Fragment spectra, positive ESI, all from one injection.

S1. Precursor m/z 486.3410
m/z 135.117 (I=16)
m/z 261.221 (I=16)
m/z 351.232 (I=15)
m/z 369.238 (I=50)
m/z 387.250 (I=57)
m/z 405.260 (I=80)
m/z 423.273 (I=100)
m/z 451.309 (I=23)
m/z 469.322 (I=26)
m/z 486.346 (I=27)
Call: Tentative composition C26H48NO7+. Observed at 8.1 min.
Assigned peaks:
  486.346 C26H48NO7+ (precursor)
  423.273 C24H39O6+ loss of C2H9NO
  405.260 C24H37O5+ loss of C2H11NO2
  387.250 C24H35O4+ loss of C2H13NO3
  261.221 C18H29O+

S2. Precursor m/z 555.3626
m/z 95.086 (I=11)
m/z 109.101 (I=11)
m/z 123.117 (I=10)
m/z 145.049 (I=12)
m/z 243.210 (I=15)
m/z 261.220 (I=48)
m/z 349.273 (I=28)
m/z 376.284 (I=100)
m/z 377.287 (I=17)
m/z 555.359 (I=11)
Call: Ranked ion formulas (unconfirmed): C29H51N2O8+, score 0.43. Low-mass fragments fit 109.101 C8H13+, 95.086 C7H11+. Observed at 7.9 min.

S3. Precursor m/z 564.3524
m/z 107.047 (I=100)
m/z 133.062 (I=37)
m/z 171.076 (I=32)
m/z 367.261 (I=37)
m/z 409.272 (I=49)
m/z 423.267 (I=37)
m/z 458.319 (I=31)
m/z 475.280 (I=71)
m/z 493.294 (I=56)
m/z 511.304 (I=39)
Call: Low-mass fragments fit 171.076 C7H11N2O3+. Observed at 8.7 min.

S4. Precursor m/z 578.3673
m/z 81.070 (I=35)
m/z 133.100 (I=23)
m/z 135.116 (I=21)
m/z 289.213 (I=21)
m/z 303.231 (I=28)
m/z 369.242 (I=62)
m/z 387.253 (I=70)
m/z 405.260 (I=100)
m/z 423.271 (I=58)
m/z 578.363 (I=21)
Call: Tentative composition C32H52NO8+. Observed at 8.7 min.

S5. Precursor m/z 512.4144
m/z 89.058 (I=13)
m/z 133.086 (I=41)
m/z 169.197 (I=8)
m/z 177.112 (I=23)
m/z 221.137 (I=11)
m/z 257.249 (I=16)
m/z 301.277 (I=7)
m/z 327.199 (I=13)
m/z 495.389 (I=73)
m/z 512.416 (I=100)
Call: No annotation. Observed at 8.6 min.

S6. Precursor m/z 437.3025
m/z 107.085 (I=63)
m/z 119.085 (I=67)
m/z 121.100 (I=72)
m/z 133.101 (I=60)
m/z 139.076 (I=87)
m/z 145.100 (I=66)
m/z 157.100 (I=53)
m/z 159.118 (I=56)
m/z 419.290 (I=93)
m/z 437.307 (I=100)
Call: Losses from the precursor: H2O to 419.290. Low-mass fragments fit 119.085 C9H11+, 107.085 C8H11+. Observed at 8.5 min.

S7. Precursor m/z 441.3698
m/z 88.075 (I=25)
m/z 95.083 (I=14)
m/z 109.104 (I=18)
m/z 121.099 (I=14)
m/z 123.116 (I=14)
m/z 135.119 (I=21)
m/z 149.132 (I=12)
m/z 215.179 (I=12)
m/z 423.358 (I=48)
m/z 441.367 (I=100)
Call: Losses from the precursor: H2O to 423.358. Low-mass fragments fit 88.075 C4H10NO+. Observed at 8.2 min.

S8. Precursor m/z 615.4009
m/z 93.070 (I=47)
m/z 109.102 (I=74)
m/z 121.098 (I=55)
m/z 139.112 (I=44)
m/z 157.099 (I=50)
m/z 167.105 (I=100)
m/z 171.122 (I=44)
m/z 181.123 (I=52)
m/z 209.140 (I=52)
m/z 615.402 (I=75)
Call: Low-mass fragments fit 93.070 C7H9+. Observed at 8.0 min.

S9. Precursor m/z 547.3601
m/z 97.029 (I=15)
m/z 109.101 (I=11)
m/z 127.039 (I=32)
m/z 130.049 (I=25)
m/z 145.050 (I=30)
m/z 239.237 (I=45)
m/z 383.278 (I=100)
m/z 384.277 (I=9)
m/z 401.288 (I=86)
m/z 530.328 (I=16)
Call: Low-mass fragments fit 145.050 C7H5N4+, 130.049 C5H8NO3+, 127.039 C6H7O3+, 109.101 C8H13+, 97.029 C5H5O2+. Observed at 8.8 min.

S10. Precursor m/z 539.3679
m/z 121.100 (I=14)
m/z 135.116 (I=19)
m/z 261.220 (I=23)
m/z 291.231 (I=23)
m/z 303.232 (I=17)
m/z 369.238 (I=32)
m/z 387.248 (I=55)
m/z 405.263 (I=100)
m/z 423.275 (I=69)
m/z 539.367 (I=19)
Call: Ranked ion formulas (unconfirmed): C29H51N2O7+, score 0.34. Observed at 8.2 min.

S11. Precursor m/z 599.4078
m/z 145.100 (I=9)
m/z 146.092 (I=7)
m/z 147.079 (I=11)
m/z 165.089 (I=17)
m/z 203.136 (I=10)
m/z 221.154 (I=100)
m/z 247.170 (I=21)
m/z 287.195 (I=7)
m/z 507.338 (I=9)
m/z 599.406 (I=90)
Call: Tentative composition C40H55O4+. A better scan would help confirm this. Observed at 8.2 min.

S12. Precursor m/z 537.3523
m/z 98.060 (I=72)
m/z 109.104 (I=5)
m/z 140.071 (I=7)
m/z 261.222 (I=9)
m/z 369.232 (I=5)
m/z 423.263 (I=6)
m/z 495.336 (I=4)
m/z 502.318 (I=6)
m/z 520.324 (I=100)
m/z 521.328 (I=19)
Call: Tentative composition C29H49N2O7+. Observed at 8.4 min.
Assigned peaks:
  520.324 C29H46NO7+ loss of NH3
  423.263 C26H35N2O3+
  261.222 C18H29O+
  98.060 C5H8NO+

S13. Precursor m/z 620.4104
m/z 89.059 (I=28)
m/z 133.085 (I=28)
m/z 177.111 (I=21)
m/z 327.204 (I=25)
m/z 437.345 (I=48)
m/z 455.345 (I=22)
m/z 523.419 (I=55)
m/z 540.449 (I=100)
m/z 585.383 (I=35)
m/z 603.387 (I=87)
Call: Low-mass fragments fit 89.059 C4H9O2+. Commonly read as 89.059 (polyethylene glycol unit), though other structures fit. Observed at 7.8 min.

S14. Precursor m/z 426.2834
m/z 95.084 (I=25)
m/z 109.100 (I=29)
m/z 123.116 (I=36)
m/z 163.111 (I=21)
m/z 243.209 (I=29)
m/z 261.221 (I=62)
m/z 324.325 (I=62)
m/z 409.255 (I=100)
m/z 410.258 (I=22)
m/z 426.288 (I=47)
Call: Low-mass fragments fit 109.100 C8H13+. Observed at 8.2 min.

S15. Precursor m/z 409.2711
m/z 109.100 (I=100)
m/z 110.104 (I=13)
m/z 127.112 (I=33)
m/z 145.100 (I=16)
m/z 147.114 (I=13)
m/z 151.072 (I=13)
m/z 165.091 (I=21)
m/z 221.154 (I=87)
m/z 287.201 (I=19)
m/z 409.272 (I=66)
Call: Tentative composition C27H37O3+. A better scan would help confirm this. Observed at 8.5 min.
Assigned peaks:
  409.272 C27H37O3+ (precursor)
  287.201 C19H27O2+
  221.154 C14H21O2+
  165.091 C10H13O2+
  127.112 C8H15O+
  109.100 C8H13+

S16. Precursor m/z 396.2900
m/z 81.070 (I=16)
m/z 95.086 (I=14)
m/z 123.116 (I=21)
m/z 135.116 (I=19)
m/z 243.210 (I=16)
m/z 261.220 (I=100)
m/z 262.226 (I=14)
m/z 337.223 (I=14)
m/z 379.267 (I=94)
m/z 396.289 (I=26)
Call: Low-mass fragments fit 81.070 C6H9+. Observed at 8.1 min.

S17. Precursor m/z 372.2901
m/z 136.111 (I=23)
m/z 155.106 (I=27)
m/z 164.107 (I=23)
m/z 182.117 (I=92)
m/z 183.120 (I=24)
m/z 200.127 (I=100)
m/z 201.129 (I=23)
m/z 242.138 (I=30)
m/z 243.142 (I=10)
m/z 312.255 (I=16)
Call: Low-mass fragments fit 164.107 C10H14NO+, 136.111 C9H14N+. Observed at 8.8 min.

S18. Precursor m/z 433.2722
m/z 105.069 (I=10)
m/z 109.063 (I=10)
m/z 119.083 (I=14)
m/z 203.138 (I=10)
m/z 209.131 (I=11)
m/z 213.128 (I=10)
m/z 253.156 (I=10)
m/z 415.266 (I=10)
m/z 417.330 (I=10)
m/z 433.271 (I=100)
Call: Tentative composition C29H37O3+. Observed at 8.8 min.

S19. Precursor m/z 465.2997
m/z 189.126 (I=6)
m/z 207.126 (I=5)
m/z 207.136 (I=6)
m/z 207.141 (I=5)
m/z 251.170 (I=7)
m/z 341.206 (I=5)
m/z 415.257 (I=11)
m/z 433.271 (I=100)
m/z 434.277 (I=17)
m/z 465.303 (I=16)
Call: Tentative composition C30H41O4+. Observed at 8.7 min.
Assigned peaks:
  465.303 C30H41O4+ (precursor)
  433.271 C29H37O3+ loss of CH4O
  189.126 C13H17O+

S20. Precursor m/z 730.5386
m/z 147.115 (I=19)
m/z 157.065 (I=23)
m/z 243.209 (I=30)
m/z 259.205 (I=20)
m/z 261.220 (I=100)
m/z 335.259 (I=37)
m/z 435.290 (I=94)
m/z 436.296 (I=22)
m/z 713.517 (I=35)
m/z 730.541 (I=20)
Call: No annotation. Observed at 8.1 min.

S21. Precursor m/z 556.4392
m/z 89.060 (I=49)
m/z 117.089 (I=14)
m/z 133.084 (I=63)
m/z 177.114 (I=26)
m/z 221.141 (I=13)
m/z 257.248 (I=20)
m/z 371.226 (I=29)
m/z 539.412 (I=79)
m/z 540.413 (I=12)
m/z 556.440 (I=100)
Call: Tentative composition C28H62NO9+. The call may need more than this one scan. Observed at 8.7 min.

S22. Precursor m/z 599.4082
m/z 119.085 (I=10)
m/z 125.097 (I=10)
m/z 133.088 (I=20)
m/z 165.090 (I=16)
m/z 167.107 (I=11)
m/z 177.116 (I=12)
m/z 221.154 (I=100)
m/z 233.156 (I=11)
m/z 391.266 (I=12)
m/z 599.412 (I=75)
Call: Low-mass fragments fit 119.085 C9H11+. Observed at 8.6 min.

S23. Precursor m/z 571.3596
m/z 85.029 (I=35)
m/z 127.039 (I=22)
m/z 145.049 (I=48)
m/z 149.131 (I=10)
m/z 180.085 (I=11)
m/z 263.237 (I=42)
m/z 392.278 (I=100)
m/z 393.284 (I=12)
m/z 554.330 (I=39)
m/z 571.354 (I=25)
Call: Low-mass fragments fit 127.039 C6H7O3+, 85.029 C4H5O2+. Observed at 8.6 min.

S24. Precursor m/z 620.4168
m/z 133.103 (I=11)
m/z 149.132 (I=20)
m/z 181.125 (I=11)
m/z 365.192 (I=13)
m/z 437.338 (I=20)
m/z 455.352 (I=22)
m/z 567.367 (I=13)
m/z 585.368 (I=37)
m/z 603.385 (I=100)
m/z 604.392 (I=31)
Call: Unknown. Observed at 8.0 min.

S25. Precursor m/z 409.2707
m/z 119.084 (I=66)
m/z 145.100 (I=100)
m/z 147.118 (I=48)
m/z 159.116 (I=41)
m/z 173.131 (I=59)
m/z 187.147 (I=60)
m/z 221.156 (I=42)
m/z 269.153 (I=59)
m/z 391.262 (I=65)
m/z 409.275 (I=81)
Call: Low-mass fragments fit 159.116 C12H15+, 145.100 C11H13+, 119.084 C9H11+. Observed at 7.9 min.

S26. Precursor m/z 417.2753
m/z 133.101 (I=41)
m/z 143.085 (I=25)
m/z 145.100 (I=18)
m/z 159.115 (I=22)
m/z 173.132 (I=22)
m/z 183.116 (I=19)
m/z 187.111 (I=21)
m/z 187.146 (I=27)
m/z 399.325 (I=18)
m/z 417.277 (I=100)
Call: Low-mass fragments fit 145.100 C11H13+, 143.085 C11H11+. Observed at 8.0 min.

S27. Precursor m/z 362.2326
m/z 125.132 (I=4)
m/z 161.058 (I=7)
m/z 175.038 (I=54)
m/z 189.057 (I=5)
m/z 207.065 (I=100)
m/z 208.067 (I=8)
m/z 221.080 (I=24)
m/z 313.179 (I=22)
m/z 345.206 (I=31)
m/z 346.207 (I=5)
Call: Tentative composition C21H32NO4+. Observed at 8.6 min.
Assigned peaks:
  345.206 C21H29O4+ loss of NH3
  313.179 C20H25O3+ loss of CH7NO
  221.080 C12H13O4+
  207.065 C11H11O4+
  175.038 C10H7O3+
  125.132 C9H17+

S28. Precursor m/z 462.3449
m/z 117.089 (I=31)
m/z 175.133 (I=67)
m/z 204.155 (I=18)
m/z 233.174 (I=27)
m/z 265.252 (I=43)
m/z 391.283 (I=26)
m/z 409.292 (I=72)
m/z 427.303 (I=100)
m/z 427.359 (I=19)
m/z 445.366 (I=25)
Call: Unknown. Observed at 8.5 min.

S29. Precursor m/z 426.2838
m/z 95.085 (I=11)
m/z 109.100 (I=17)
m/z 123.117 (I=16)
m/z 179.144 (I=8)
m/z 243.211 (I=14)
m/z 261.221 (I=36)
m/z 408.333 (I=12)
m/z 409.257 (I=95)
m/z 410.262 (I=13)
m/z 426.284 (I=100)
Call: Tentative composition C23H40NO6+. Observed at 8.6 min.
Assigned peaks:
  426.284 C23H40NO6+ (precursor)
  409.257 C23H37O6+ loss of NH3
  261.221 C18H29O+
  109.100 C8H13+
  95.085 C7H11+

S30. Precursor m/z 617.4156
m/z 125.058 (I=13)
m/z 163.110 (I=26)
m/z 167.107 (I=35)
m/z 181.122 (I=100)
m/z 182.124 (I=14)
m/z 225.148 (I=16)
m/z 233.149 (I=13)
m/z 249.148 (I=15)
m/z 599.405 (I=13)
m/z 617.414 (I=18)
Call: Losses from the precursor: H2O to 599.405. Low-mass fragments fit 167.107 C10H15O2+. Observed at 8.5 min.

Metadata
Source given for the study: eudicotyledons
Instrument: Maxis II q-TOF
Study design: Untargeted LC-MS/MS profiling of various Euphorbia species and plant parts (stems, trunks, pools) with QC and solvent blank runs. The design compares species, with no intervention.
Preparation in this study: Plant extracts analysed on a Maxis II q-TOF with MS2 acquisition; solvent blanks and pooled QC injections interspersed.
Data set: Various plant parts
